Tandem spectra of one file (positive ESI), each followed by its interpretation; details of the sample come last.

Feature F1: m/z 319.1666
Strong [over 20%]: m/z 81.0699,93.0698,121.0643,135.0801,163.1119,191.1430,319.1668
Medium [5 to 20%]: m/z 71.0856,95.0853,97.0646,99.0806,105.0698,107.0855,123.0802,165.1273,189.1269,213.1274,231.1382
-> Ion formula probably C20H24NaO2+. This ion alone may not settle the call. tR 413 s.
Assigned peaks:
319.1668 C20H24NaO2+ (precursor)
231.1382 C15H19O2+ (C5H5Na lost)
213.1274 C15H17O+
191.1430 C13H19O+
189.1269 C13H17O+
165.1273 C11H17O+
163.1119 C11H15O+
135.0801 C9H11O+
123.0802 C8H11O+
121.0643 C8H9O+
107.0855 C8H11+
105.0698 C8H9+
99.0806 C6H11O+
97.0646 C6H9O+
95.0853 C7H11+
93.0698 C7H9+
81.0699 C6H9+
71.0856 C5H11+

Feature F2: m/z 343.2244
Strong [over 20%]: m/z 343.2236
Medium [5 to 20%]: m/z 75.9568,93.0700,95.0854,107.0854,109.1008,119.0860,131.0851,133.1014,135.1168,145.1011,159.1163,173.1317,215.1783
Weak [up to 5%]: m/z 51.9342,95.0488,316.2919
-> Ion formula probably C20H32NaO3+. tR 421 s.
Assigned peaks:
343.2236 C20H32NaO3+ (precursor)
215.1783 C16H23+
173.1317 C13H17+
159.1163 C12H15+
145.1011 C11H13+
135.1168 C10H15+
133.1014 C10H13+
131.0851 C10H11+
119.0860 C9H11+
109.1008 C8H13+
107.0854 C8H11+
95.0854 C7H11+
95.0488 C6H7O+
93.0700 C7H9+

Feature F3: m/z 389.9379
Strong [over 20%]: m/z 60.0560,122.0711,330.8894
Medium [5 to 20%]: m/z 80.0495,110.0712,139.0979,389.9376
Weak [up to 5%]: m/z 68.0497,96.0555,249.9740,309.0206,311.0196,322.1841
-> Fragments with one fitting formula: 139.0979 C6H11N4+, 122.0711 C6H8N3+, 110.0712 C5H8N3+, 80.0495 C5H6N+. No formula scored well. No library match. tR 430 s.

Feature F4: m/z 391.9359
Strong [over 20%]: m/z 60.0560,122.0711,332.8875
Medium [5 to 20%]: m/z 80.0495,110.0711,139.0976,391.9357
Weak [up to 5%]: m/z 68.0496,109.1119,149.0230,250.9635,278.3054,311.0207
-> Fragments with one fitting formula: 139.0976 C6H11N4+, 122.0711 C6H8N3+, 110.0711 C5H8N3+, 80.0495 C5H6N+. No formula scored well. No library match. tR 411 s.

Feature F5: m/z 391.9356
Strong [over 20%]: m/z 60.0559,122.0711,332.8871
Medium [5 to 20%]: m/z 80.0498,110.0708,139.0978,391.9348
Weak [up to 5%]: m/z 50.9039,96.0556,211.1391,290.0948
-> Fragments with one fitting formula: 139.0978 C6H11N4+, 122.0711 C6H8N3+, 110.0708 C5H8N3+, 80.0498 C5H6N+. No formula scored well. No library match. tR 459 s.

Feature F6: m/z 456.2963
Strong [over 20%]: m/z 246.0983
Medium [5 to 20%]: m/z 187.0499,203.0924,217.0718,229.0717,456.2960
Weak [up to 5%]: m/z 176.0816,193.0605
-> No formula scored well. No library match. tR 420 s.

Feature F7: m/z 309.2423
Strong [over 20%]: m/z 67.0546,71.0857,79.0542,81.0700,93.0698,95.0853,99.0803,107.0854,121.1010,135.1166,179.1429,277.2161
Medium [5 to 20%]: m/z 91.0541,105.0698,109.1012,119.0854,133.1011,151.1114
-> A weak lead: FA 18:3;O methyl ester, C19H32O3, [M+H]+. tR 451 s.
Assigned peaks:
277.2161 C18H29O2+ (CH4O lost)
179.1429 C12H19O+
151.1114 C10H15O+
135.1166 C10H15+
133.1011 C10H13+
121.1010 C9H13+
119.0854 C9H11+
109.1012 C8H13+
107.0854 C8H11+
105.0698 C8H9+
99.0803 C6H11O+
95.0853 C7H11+
93.0698 C7H9+
91.0541 C7H7+
81.0700 C6H9+
79.0542 C6H7+
71.0857 C5H11+
67.0546 C5H7+

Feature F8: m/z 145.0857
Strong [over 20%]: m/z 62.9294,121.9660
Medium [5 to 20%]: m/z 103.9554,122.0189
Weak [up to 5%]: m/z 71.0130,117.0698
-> Ion formula C7H13O3+; adduct and structure open. This scan alone may not settle the call. Some main peaks are unassigned, so the spectrum may be mixed. tR 437 s.

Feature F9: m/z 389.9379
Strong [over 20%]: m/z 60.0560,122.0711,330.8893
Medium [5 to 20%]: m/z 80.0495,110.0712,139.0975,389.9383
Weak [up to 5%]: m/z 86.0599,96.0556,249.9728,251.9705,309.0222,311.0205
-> Fragments with one fitting formula: 139.0975 C6H11N4+, 122.0711 C6H8N3+, 110.0712 C5H8N3+, 80.0495 C5H6N+. No formula scored well. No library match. tR 453 s.

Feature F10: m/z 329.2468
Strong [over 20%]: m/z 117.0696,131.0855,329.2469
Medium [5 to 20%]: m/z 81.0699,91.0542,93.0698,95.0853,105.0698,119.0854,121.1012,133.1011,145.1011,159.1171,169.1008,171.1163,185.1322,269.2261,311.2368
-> Likely the lipid FA 22:5;O (C22H34O3, [M+H-H2O]+). tR 416 s.
Assigned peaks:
329.2469 C22H33O2+ (precursor)
311.2368 C22H31O+ (H2O lost)
269.2261 C20H29+ (C2H4O2 lost)
185.1322 C14H17+
171.1163 C13H15+
169.1008 C13H13+
159.1171 C12H15+
145.1011 C11H13+
133.1011 C10H13+
131.0855 C10H11+
121.1012 C9H13+
119.0854 C9H11+
117.0696 C9H9+
105.0698 C8H9+
95.0853 C7H11+
93.0698 C7H9+
91.0542 C7H7+
81.0699 C6H9+

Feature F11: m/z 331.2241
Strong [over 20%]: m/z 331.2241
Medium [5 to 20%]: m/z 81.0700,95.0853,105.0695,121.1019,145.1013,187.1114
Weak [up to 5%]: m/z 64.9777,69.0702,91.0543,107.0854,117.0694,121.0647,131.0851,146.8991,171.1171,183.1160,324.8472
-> A weak lead: FA 18:3;O methyl ester, C19H32O3, [M+Na]+. This ion alone may not settle the call. tR 456 s.
Assigned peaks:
331.2241 C19H32NaO3+ (precursor)
171.1171 C13H15+
145.1013 C11H13+
131.0851 C10H11+
121.1019 C9H13+
121.0647 C8H9O+
117.0694 C9H9+
107.0854 C8H11+
105.0695 C8H9+
95.0853 C7H11+
91.0543 C7H7+
81.0700 C6H9+
69.0702 C5H9+

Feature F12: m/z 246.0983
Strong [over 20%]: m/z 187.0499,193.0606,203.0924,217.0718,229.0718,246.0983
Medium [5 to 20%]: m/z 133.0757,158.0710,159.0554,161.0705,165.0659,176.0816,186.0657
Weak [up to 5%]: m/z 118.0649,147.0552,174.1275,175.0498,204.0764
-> Tentatively N=C1NC(=O)C(=C2CCNC(=O)c3[nH]ccc32)N1 or a related isomer (C11H11N5O2, [M+H]+). tR 409 s.
Assigned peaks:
246.0983 C11H12N5O2+ (precursor)
229.0718 C11H9N4O2+ (NH3 lost)
217.0718 C10H9N4O2+ (CH3N lost)
204.0764 C10H10N3O2+ (CH2N2 lost)
203.0924 C10H11N4O+ (HNCO lost)
187.0499 C10H7N2O2+ (CH5N3 lost)
186.0657 C10H8N3O+ (CH4N2O lost)
176.0816 C9H10N3O+ (C2H2N2O lost)
175.0498 C9H7N2O2+ (C2H5N3 lost)
165.0659 C8H9N2O2+ (C3H3N3 lost)
161.0705 C9H9N2O+ (C2H3N3O lost)
159.0554 C9H7N2O+ (C2H5N3O lost)
158.0710 C9H8N3+ (C2H4N2O2 lost)
147.0552 C8H7N2O+ (C3H5N3O lost)
133.0757 C8H9N2+
118.0649 C8H8N+
Chance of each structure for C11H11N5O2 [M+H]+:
N=C1NC(=O)C(=C2CCNC(=O)c3[nH]ccc32)N1, p=36%
NC1=NC(=C2CNC(=O)c3[nH]ccc3C2)C(=O)N1, p=6%
not listed, p=58%

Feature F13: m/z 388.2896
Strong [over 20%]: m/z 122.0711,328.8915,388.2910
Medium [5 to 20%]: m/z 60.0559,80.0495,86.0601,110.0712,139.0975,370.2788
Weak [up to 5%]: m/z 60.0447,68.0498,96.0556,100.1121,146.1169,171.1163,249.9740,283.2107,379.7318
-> Losses from the precursor: H2O to 370.2788. Fragments with one fitting formula: 139.0975 C6H11N4+, 122.0711 C6H8N3+, 110.0712 C5H8N3+, 100.1121 C6H14N+, 96.0556 C4H6N3+, 86.0601 C4H8NO+, 80.0495 C5H6N+, 60.0447 C2H6NO+. No formula scored well. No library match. tR 440 s.

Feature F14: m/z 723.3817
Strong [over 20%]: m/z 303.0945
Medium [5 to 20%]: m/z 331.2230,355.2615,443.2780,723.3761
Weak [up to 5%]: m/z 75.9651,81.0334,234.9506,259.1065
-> Tentatively COC(=O)NCC=Cc1nc(CCC=CC(=O)OC2CC3CC(=O)OC(C=CCC(C)C)CC4CCC(C)C(CC(OC)CC(C2)O3)O4)co1 or a related isomer (C38H56N2O10, [M+Na]+). tR 442 s.
Assigned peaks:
723.3761 C38H56N2NaO10+ (precursor)
443.2780 C27H39O5+
303.0945 C13H16N2NaO5+
Chance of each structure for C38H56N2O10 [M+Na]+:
COC(=O)NCC=Cc1nc(CCC=CC(=O)OC2CC3CC(=O)OC(C=CCC(C)C)CC4CCC(C)C(CC(OC)CC(C2)O3)O4)co1, p=38%
COC(=O)NCC=Cc1nc(CCC=CC(=O)OC2CC3CC(=O)OCC(C=CCC(C)C)CC4CCCC(CC(OC)CC(C2)O3)O4)co1, p=14%
CCC(C)C=CC1CC2CCC(C)C(CC(OC)CC3CC(OC(=O)C=CCCc4coc(C=CCNC(=O)OC)n4)CC(CC(=O)O1)O3)O2, p=7%
not listed, p=41%

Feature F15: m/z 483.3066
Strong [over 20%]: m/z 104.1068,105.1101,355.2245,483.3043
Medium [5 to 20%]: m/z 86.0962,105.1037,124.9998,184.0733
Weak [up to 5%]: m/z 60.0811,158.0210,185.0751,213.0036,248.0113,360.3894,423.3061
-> Fragments with one fitting formula: 104.1068 C5H14NO+, 86.0962 C5H12N+. Often a marker: 104.1068 (choline); isomers are possible. No formula scored well. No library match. tR 412 s.

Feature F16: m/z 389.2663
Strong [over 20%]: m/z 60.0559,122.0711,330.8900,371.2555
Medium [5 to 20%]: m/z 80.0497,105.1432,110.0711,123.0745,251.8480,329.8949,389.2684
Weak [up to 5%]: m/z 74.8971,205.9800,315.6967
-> Ion formula probably C22H38NaO4+. This scan alone may not settle the call. tR 423 s.

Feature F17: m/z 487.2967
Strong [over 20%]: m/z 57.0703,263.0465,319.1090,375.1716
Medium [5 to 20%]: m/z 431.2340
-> [M+H]+ of C29H43O4P; best candidate, uncertain: CC(C)(C)c1cc2c(c(C(C)(C)C)c1)OP(=O)(O)Oc1c(cc(C(C)(C)C)cc1C(C)(C)C)C2. Class: Organic phosphoric acids and derivatives. tR 438 s.
Assigned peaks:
431.2340 C25H36O4P+ (C4H8 lost)
375.1716 C21H28O4P+
319.1090 C17H20O4P+
263.0465 C13H12O4P+
57.0703 C4H9+
Chance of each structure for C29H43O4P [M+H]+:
CC(C)(C)c1cc2c(c(C(C)(C)C)c1)OP(=O)(O)Oc1c(cc(C(C)(C)C)cc1C(C)(C)C)C2, p=53%
CC(C)(C)c1ccc2c(C(C)(C)C)c1Cc1c(C(C)(C)C)ccc(c1C(C)(C)C)OP(=O)(O)O2, p=4%
COP1(=O)Oc2c(cc(C(C)(C)C)cc2C(C)(C)C)-c2cc(C(C)(C)C)cc(C(C)(C)C)c2O1, p=4%
CC(C)(C)c1cc2c(c(C(C)(C)C)c1)Cc1c(cc(C(C)(C)C)cc1C(C)(C)C)OP(=O)(O)O2, p=4%
not listed, p=35%

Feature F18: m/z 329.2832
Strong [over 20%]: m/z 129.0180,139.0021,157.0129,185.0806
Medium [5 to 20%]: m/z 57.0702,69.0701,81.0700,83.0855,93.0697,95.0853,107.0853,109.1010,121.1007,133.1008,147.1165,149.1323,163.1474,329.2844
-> Ion formula probably C23H37O+. This scan alone may not settle the call. Some main peaks are unassigned, so the spectrum may be mixed. tR 441 s.

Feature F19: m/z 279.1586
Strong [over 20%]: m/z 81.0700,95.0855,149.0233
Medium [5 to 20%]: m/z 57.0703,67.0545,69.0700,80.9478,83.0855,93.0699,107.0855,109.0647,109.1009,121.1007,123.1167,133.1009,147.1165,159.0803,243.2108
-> Tentatively Dibutyl phthalate, CCCCOC(=O)c1ccccc1C(=O)OCCCC or a related isomer (C16H22O4, [M+H]+). tR 406 s.
Assigned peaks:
159.0803 C11H11O+
149.0233 C8H5O3+
147.1165 C11H15+
133.1009 C10H13+
123.1167 C9H15+
121.1007 C9H13+
109.1009 C8H13+
109.0647 C7H9O+
107.0855 C8H11+
95.0855 C7H11+
93.0699 C7H9+
83.0855 C6H11+
81.0700 C6H9+
69.0700 C5H9+
67.0545 C5H7+
57.0703 C4H9+
Chance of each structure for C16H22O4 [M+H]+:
Dibutyl phthalate, CCCCOC(=O)c1ccccc1C(=O)OCCCC, p=64%
Diisobutyl phthalate, CC(C)COC(=O)c1ccccc1C(=O)OCC(C)C, p=6%
not listed, p=30%

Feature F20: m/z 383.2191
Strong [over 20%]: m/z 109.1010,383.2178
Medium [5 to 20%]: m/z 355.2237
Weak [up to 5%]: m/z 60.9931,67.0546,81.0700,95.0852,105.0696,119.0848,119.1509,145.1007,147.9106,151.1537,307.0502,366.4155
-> Ion formula probably C22H32NaO4+. tR 414 s.
Assigned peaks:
383.2178 C22H32NaO4+ (precursor)
355.2237 C21H32NaO3+ (CO lost)
145.1007 C11H13+
119.0848 C9H11+
109.1010 C8H13+
105.0696 C8H9+
95.0852 C7H11+
81.0700 C6H9+
67.0546 C5H7+

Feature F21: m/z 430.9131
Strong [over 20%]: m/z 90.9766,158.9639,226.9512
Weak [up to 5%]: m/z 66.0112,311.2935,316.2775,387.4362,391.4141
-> Reads as salt cluster ion (C6H6O12Na7+). tR 459 s.

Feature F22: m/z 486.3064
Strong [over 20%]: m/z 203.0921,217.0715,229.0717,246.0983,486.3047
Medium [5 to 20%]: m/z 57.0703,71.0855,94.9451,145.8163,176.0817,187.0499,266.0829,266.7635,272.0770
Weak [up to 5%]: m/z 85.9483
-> Fragments with one fitting formula: 71.0855 C5H11+, 57.0703 C4H9+. No formula scored well. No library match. tR 453 s.

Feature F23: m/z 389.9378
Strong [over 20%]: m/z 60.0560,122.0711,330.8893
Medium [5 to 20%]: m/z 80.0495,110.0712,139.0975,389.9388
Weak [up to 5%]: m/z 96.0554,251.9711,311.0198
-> Fragments with one fitting formula: 139.0975 C6H11N4+, 122.0711 C6H8N3+, 110.0712 C5H8N3+, 80.0495 C5H6N+. No formula scored well. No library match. tR 407 s.

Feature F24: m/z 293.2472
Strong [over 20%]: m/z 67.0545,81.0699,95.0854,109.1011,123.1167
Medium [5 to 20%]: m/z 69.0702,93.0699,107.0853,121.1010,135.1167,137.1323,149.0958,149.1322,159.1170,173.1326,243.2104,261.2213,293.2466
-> A weak lead: FA 18:3 methyl ester, C19H32O2, [M+H]+. tR 438 s.
Assigned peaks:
293.2466 C19H33O2+ (precursor)
261.2213 C18H29O+ (CH4O lost)
243.2104 C18H27+ (CH6O2 lost)
159.1170 C12H15+
149.1322 C11H17+
149.0958 C10H13O+
137.1323 C10H17+
135.1167 C10H15+
123.1167 C9H15+
121.1010 C9H13+
109.1011 C8H13+
107.0853 C8H11+
95.0854 C7H11+
93.0699 C7H9+
81.0699 C6H9+
69.0702 C5H9+
67.0545 C5H7+

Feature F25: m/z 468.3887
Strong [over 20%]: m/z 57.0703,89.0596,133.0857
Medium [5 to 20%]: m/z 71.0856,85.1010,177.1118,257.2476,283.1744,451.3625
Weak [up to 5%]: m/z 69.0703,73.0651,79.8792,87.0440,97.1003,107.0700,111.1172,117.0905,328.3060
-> Tentatively Hexaethylene glycol monododecyl ether, CCCCCCCCCCCCOCCOCCOCCOCCOCCOCCO or a related isomer (C24H50O7, [M+NH4]+). Class: Organooxygen compounds. tR 429 s.
Assigned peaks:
451.3625 C24H51O7+ (NH3 lost)
283.1744 C12H27O7+
257.2476 C16H33O2+
87.0440 C4H7O2+
85.1010 C6H13+
73.0651 C4H9O+
71.0856 C5H11+
57.0703 C4H9+
Chance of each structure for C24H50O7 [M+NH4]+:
Hexaethylene glycol monododecyl ether, CCCCCCCCCCCCOCCOCCOCCOCCOCCOCCO, p=57%
not listed, p=43%

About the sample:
Source given for the study: environmental samples
MS platform: Q Exactive
Preparation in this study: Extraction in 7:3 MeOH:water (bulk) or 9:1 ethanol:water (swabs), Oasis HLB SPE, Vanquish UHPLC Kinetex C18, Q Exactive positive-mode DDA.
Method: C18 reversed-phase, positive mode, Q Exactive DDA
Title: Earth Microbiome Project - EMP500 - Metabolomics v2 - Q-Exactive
